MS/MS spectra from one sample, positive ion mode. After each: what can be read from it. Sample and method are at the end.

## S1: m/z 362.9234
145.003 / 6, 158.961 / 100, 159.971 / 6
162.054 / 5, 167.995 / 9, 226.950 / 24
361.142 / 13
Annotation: Probably not a sample metabolite as such: salt cluster ion, C5HO6F6Na4+. Estimated probability 0.96. RT 10.8 min.

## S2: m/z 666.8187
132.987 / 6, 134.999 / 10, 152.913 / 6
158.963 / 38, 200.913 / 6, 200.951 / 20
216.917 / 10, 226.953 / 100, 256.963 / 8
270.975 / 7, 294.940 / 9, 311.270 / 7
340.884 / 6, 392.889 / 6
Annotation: Reads as inorganic or metal-containing ion. Estimated probability 0.80. RT 10.4 min.

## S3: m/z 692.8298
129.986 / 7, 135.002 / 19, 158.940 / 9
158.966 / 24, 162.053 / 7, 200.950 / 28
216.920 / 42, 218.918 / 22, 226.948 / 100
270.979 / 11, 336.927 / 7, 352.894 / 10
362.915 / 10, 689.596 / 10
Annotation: Reads as inorganic or metal-containing ion. Estimated probability 0.80. RT 11.0 min.

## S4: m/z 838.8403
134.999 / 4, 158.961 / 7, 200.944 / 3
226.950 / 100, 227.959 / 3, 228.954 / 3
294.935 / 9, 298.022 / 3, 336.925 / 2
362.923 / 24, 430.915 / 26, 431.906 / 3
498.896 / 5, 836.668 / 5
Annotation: Probably not a sample metabolite as such: salt cluster ion, C12H8O20F6Na11+. Estimated probability 0.89. RT 10.6 min.

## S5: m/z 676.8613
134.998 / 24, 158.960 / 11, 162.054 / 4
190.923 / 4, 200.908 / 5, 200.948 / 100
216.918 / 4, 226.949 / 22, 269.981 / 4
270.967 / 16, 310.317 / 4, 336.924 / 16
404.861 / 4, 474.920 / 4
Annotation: Reads as inorganic or metal-containing ion. Estimated probability 0.80. RT 10.3 min.

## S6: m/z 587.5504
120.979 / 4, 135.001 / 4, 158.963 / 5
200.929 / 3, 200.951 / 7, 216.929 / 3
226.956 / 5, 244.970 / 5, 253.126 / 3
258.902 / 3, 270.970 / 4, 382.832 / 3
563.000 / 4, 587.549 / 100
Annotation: Reads as inorganic or metal-containing ion. A better scan would help confirm this. Estimated probability 0.78. RT 10.6 min.

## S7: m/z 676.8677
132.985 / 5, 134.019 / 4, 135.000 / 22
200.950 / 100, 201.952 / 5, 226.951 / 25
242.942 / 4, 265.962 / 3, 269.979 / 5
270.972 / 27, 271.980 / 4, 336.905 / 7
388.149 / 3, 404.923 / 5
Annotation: Reads as inorganic or metal-containing ion. Estimated probability 0.80. RT 11.0 min.

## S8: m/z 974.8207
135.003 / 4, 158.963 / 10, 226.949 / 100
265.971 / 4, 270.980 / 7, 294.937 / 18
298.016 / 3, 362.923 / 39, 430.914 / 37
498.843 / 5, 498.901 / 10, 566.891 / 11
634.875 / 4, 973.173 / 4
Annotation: Tentative composition C63H108NO6+. A better scan would help confirm this. Some main peaks are unassigned, so the spectrum may be mixed. RT 10.9 min.

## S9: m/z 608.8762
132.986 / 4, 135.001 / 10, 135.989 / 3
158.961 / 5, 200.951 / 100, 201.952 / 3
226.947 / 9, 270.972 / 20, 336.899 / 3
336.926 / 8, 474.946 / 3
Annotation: Reads as inorganic or metal-containing ion. Estimated probability 0.80. RT 10.4 min.

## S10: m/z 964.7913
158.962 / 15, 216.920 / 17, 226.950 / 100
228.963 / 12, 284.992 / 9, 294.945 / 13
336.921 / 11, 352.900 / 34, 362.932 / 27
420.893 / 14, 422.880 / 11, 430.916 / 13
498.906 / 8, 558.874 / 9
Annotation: Probably not a sample metabolite as such: salt cluster ion, C13H13O26ClNa15+. A better scan would help confirm this. Estimated probability 0.66. RT 10.9 min.

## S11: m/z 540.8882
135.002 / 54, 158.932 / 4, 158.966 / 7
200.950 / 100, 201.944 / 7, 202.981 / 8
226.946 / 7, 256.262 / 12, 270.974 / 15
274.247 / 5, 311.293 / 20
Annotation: Reads as inorganic or metal-containing ion. Estimated probability 0.80. RT 10.7 min.

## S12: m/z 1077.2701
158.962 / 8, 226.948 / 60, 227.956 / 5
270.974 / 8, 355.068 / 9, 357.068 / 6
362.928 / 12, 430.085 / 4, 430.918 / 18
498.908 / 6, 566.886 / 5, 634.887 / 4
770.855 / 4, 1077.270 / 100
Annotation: Reads as siloxane background ion. A better scan would help confirm this. Estimated probability 0.93. RT 10.8 min.

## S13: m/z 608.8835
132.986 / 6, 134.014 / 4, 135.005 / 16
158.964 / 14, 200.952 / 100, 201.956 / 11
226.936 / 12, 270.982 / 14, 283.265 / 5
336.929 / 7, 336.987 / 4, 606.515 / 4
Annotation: Reads as inorganic or metal-containing ion. Estimated probability 0.80. RT 10.3 min.

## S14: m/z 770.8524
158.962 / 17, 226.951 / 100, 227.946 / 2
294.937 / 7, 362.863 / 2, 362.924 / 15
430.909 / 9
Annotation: Probably not a sample metabolite as such: salt cluster ion, C11H7O18F6Na10+. A better scan would help confirm this. Estimated probability 0.88. RT 11.3 min.

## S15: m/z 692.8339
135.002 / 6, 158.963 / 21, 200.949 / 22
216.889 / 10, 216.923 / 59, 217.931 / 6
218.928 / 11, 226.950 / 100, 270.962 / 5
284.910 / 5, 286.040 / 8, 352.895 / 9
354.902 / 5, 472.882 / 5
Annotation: Reads as inorganic or metal-containing ion. Estimated probability 0.80. RT 10.5 min.

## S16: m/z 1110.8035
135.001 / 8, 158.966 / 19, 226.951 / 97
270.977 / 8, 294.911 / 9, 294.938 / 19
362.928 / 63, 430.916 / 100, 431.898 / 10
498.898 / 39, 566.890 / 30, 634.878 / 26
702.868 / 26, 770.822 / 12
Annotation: Probably not a sample metabolite as such: salt cluster ion, C16H12O28F6Na15+. Estimated probability 0.90. RT 11.3 min.

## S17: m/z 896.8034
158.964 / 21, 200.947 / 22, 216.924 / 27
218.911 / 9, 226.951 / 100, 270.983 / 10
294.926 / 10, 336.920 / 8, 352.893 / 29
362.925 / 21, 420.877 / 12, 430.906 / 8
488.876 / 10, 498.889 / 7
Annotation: Probably not a sample metabolite as such: salt cluster ion, C12H12O24ClNa14+. Estimated probability 0.66. RT 10.6 min.

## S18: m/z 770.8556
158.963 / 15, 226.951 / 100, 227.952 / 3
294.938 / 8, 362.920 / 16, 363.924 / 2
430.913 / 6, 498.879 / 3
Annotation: Probably not a sample metabolite as such: salt cluster ion, C11H7O18F6Na10+. A better scan would help confirm this. Estimated probability 0.85. RT 10.7 min.

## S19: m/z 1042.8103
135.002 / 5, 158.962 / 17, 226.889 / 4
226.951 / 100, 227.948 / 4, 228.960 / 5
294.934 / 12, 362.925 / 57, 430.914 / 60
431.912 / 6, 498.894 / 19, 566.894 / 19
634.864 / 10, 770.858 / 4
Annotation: Probably not a sample metabolite as such: salt cluster ion, C15H13O28F3Na15+. Estimated probability 0.95. RT 11.1 min.

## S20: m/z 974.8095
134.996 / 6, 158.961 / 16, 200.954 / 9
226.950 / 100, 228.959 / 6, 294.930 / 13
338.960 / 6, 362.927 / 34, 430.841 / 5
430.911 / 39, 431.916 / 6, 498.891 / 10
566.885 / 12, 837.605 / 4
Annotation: Tentative composition C63H108NO6+. A better scan would help confirm this. Some main peaks are unassigned, so the spectrum may be mixed. RT 10.4 min.

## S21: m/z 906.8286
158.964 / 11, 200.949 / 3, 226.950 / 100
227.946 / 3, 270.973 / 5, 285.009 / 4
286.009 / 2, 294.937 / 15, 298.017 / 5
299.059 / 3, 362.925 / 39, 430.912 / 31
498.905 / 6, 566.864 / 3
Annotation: Probably not a sample metabolite as such: salt cluster ion, C13H13O26Na14+. Estimated probability 0.90. RT 10.7 min.

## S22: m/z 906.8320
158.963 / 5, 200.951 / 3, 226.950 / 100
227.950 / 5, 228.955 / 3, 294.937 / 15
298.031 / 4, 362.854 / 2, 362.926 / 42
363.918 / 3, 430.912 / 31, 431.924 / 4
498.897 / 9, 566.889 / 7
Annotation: Probably not a sample metabolite as such: salt cluster ion, C13H13O26Na14+. A better scan would help confirm this. Estimated probability 0.88. RT 11.3 min.

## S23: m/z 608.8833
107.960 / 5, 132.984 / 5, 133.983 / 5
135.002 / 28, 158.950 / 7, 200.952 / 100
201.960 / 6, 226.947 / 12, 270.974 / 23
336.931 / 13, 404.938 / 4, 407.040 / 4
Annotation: Reads as inorganic or metal-containing ion. Estimated probability 0.80. RT 10.9 min.

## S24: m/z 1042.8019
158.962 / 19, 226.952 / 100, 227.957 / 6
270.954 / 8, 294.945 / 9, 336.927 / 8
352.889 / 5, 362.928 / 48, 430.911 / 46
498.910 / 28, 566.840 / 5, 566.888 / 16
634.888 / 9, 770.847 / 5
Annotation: Probably not a sample metabolite as such: salt cluster ion, C15H13O28F3Na15+. Estimated probability 0.95. RT 10.5 min.

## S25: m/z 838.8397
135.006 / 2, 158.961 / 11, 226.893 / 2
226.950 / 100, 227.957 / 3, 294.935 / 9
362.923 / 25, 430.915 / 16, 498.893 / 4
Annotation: Probably not a sample metabolite as such: salt cluster ion, C12H8O20F6Na11+. Estimated probability 0.89. RT 11.2 min.

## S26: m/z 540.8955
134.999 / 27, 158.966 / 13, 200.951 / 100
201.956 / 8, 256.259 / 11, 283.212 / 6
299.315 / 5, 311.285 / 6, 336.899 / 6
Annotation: Reads as inorganic or metal-containing ion. Estimated probability 0.80. RT 10.8 min.

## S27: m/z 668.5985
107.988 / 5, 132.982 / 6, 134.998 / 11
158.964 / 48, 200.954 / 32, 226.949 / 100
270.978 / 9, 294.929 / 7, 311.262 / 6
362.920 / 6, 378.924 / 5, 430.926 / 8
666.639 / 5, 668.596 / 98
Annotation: Tentative composition C44H78NO3+. A better scan would help confirm this. Some main peaks are unassigned, so the spectrum may be mixed. RT 10.7 min.

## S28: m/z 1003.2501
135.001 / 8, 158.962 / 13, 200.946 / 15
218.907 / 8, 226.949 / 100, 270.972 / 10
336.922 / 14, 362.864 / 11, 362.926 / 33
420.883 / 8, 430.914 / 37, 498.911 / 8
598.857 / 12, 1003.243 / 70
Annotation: Reads as siloxane background ion. A better scan would help confirm this. Estimated probability 0.93. RT 10.3 min.

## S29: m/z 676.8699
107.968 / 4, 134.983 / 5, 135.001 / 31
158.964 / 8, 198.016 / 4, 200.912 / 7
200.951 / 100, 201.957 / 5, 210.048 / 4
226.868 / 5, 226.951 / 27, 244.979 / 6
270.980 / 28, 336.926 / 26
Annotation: Reads as inorganic or metal-containing ion. Estimated probability 0.80. RT 10.3 min.

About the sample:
Source given for the study: animalia
Acquired on: maXis
Preparation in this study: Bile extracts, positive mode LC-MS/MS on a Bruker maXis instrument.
Method: positive mode LC-MS/MS, maXis
Material: bile
Data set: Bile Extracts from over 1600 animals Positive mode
